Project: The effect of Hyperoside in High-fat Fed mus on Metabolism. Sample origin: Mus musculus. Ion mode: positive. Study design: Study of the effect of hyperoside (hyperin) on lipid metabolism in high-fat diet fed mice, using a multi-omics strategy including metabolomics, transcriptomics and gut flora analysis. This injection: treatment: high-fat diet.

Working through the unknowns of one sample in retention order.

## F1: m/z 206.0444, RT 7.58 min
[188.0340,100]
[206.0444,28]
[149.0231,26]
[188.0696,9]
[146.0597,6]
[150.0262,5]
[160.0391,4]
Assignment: Likely formula C10H7NO4 ([M+H]+, ion C10H8NO4+).
Assigned peaks: 149.0231: C8H5O3+ (loss of C2H3NO); 160.0391: C9H6NO2+ (loss of CH2O2); 188.0340: C10H6NO3+ (loss of H2O); 206.0444: C10H8NO4+ precursor

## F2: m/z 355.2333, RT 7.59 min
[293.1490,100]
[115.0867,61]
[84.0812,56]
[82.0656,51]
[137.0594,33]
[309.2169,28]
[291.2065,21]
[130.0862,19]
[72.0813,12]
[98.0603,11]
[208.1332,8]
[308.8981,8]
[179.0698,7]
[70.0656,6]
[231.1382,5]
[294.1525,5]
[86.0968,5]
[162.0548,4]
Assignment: Small ions: 130.0862 C6H12NO2+, 115.0867 C5H11N2O+, 98.0603 C5H8NO+, 84.0812 C5H10N+, 82.0656 C5H8N+. Commonly read as 84.0812 (lysine or pipecolate immonium), though other structures fit. Formula candidates: C17H31N4O4+ (score 0.40, explains 72%).

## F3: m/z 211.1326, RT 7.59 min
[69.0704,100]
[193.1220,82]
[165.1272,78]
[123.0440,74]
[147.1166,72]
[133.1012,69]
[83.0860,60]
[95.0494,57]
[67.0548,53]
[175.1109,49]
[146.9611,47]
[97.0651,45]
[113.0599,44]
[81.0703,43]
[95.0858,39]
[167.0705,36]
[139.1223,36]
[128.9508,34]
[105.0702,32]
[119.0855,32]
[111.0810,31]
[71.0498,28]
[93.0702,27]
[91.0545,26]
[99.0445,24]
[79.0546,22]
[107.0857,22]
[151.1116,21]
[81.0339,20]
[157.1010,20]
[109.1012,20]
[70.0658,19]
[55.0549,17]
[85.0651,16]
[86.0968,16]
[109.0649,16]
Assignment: Mass differences fit H2O to 193.1220, 2 H2O to 175.1109, CH2O2 to 165.1272, CH2O2 + H2O to 147.1166. Small ions: 167.0705 C9H11O3+, 165.1272 C11H17O+, 151.1116 C10H15O+, 147.1166 C11H15+, 133.1012 C10H13+, 123.0440 C7H7O2+, 119.0855 C9H11+, 113.0599 C6H9O2+, 109.1012 C8H13+, 109.0649 C7H9O+, 107.0857 C8H11+, 105.0702 C8H9+, 99.0445 C5H7O2+, 97.0651 C6H9O+, 95.0858 C7H11+, 95.0494 C6H7O+, 93.0702 C7H9+, 91.0545 C7H7+, 86.0968 C5H12N+, 85.0651 C5H9O+, 83.0860 C6H11+, 81.0703 C6H9+, 81.0339 C5H5O+, 79.0546 C6H7+. Commonly read as 91.0545 (benzyl or tropylium), 86.0968 (leucine or isoleucine immonium), though other structures fit.

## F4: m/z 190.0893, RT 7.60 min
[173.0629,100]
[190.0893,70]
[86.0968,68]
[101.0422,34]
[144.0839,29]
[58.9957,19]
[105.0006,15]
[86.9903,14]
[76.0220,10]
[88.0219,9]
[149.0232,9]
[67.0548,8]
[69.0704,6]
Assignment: Tentatively 2-(2-methylpropyl)-1,3-thiazolidine-4-carboxylic acid, CC(C)CC1NC(C(=O)O)CS1 (C8H15NO2S, [M+H]+).
Chance of each structure for C8H15NO2S [M+H]+: 0.67 2-(2-methylpropyl)-1,3-thiazolidine-4-carboxylic acid, CC(C)CC1NC(C(=O)O)CS1; 0.05 2-butan-2-yl-1,3-thiazolidine-4-carboxylic acid, CCC(C)C1NC(C(=O)O)CS1; 0.28 something else
Assigned peaks: 58.9957: C2H3S+; 67.0548: C5H7+; 69.0704: C5H9+; 76.0220: C2H6NS+; 86.0968: C5H12N+; 86.9903: C3H3OS+; 88.0219: C3H6NS+; 101.0422: C5H9S+ (loss of C3H7NO2); 105.0006: C3H5O2S+ (loss of C5H11N); 144.0839: C7H14NS+ (loss of CH2O2); 173.0629: C8H13O2S+ (loss of NH3); 190.0893: C8H16NO2S+ precursor

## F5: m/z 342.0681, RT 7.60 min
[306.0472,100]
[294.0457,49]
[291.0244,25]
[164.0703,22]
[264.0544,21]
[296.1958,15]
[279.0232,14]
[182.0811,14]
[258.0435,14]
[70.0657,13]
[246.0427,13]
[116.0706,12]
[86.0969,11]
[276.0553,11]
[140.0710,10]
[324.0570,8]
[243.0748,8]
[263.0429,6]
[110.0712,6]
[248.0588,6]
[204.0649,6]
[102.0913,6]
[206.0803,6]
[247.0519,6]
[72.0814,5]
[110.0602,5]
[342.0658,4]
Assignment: Mass differences fit 2 H2O to 306.0472. Small ions: 140.0710 C7H10NO2+, 116.0706 C5H10NO2+, 110.0712 C5H8N3+, 110.0602 C6H8NO+, 102.0913 C5H12NO+, 86.0969 C5H12N+.

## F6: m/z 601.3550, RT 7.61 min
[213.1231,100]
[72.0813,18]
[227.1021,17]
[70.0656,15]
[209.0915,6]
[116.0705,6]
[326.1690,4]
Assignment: Ion formula probably C27H49N6O9+.
Assigned peaks: 70.0656: C4H8N+; 72.0813: C4H10N+; 116.0705: C5H10NO2+; 209.0915: C10H13N2O3+; 213.1231: C10H17N2O3+; 227.1021: C10H15N2O4+

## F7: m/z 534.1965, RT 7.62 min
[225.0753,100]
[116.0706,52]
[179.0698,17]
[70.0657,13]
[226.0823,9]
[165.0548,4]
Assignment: Formula candidates: C26H32NO11+ (score 0.65, explains 77%). Assuming C26H32NO11+: assigned ions: 225.0753 C11H13O5+, 179.0698 C10H11O3+, 165.0548 C9H9O3+.

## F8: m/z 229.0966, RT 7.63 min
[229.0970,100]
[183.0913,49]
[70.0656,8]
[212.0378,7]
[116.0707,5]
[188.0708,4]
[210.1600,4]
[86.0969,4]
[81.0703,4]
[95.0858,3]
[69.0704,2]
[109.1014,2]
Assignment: Ion formula probably C13H13N2O2+. The call may need more than this one scan.
Chance of each structure for C13H12N2O2 [M+H]+: 0.27 CC1=NC(C(=O)O)Cc2c1[nH]c1ccccc21; 0.73 something else
Assigned peaks: 69.0704: C5H9+; 70.0656: C4H8N+; 81.0703: C6H9+; 183.0913: C12H11N2+ (loss of CH2O2); 188.0708: C11H10NO2+ (loss of C2H3N); 229.0970: C13H13N2O2+ precursor
